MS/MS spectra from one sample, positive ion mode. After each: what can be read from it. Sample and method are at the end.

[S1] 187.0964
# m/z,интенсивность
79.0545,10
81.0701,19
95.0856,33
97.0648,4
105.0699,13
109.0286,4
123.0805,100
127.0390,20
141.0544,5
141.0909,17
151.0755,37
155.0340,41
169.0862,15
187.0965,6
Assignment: C9H15O4+; most likely C9H14O4 as [M+H]+. No structure assigned. tR 1.5 min.
Fragment ions: 187.0965: precursor; 169.0862: C9H13O3+ (H2O lost); 151.0755: C9H11O2+ (2 H2O lost); 141.0909: C8H13O2+ (CH2O2 lost); 141.0544: C7H9O3+ (C2H6O lost); 127.0390: C6H7O3+ (C3H8O lost); 123.0805: C8H11O+ (CH2O2 + H2O lost); 109.0286: C6H5O2+ (C3H10O2 lost); 105.0699: C8H9+ (CH6O4 lost); 95.0856: C7H11+ (C2H4O4 lost); 81.0701: C6H9+; 79.0545: C6H7+

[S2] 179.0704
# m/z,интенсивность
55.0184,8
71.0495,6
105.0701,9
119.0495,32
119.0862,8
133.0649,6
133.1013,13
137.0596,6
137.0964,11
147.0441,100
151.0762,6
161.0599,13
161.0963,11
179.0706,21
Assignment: [M+H]+ of C10H10O3; a weak lead is Methyl 4-hydroxycinnamate, COC(=O)C=Cc1ccc(O)cc1 or something close to it. tR 1.6 min.
Fragment ions: 179.0706: precursor; 161.0599: C10H9O2+ (H2O lost); 151.0762: C9H11O2+ (CO lost); 147.0441: C9H7O2+ (CH4O lost); 137.0596: C8H9O2+ (C2H2O lost); 133.0649: C9H9O+ (CH2O2 lost); 119.0495: C8H7O+ (C2H4O2 lost); 105.0701: C8H9+ (C2H2O3 lost); 71.0495: C4H7O+; 55.0184: C3H3O+
Structure candidates for C10H10O3 [M+H]+, most likely first: Methyl 4-hydroxycinnamate, COC(=O)C=Cc1ccc(O)cc1 (0.38); Coniferyl aldehyde, COc1cc(C=CC=O)ccc1O (0.07); none of these (0.55)

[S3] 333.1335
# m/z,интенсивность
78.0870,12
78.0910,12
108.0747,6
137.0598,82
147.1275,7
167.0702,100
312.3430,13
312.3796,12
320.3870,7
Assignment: Best ion formula, uncertain: C18H21O6+. tR 1.6 min.
Fragment ions: 167.0702: C9H11O3+; 137.0598: C8H9O2+

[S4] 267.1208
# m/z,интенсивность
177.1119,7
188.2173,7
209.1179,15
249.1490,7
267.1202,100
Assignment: Best ion formula, uncertain: C12H20NaO5+. A better scan would help confirm this. tR 1.8 min.
Fragment ions: 267.1202: precursor; 209.1179: C12H17O3+ (H3NaO2 lost); 177.1119: C8H17O4+ (C4H3NaO lost)

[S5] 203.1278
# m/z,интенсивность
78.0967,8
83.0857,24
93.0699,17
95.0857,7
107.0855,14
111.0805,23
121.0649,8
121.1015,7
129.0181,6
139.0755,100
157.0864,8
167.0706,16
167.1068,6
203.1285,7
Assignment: [M+H]+ of C10H18O4; a weak lead is Sebacic acid, O=C(O)CCCCCCCCC(=O)O or something close to it. tR 1.8 min.
Fragment ions: 203.1285: precursor; 167.1068: C10H15O2+ (2 H2O lost); 157.0864: C8H13O3+ (C2H6O lost); 139.0755: C8H11O2+ (C2H8O2 lost); 121.1015: C9H13+ (CH6O4 lost); 121.0649: C8H9O+ (C2H10O3 lost); 111.0805: C7H11O+ (C3H8O3 lost); 107.0855: C8H11+ (C2H8O4 lost); 95.0857: C7H11+; 93.0699: C7H9+; 83.0857: C6H11+
Structure candidates for C10H18O4 [M+H]+, most likely first: Sebacic acid, O=C(O)CCCCCCCCC(=O)O (0.43); none of these (0.57)

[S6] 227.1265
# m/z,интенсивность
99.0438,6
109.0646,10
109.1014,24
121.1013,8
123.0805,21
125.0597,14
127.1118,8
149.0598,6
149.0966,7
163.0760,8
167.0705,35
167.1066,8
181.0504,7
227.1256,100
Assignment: Precursor loses C2H4O2 to 167.1066. By mass alone: 167.0705 C9H11O3+, 149.0966 C10H13O+, 127.1118 C8H15O+, 125.0597 C7H9O2+, 123.0805 C8H11O+, 121.1013 C9H13+, 109.1014 C8H13+, 109.0646 C7H9O+, 99.0438 C5H7O2+. Formula: undetermined. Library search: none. tR 1.8 min.

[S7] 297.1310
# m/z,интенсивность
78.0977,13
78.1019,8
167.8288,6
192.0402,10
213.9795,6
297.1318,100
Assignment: Best ion formula, uncertain: C13H22NaO6+. Another ion of the same compound would help confirm this. tR 1.9 min.

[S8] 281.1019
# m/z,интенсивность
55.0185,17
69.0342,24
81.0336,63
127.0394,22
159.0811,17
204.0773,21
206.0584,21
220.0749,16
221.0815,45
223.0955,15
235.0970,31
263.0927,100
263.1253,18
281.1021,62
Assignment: The ion is C14H17O6+. tR 1.9 min.
Fragment ions: 281.1021: precursor; 235.0970: C13H15O4+ (CH2O2 lost); 221.0815: C12H13O4+ (C2H4O2 lost); 206.0584: C11H10O4+•; 204.0773: C12H12O3+•; 159.0811: C11H11O+; 127.0394: C6H7O3+; 81.0336: C5H5O+; 69.0342: C4H5O+; 55.0185: C3H3O+

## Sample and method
Organism or sample type: Homo sapiens
MS platform: Q Exactive
This injection: material: skin swab
Data set: Pharm vs Control Skin study
MassIVE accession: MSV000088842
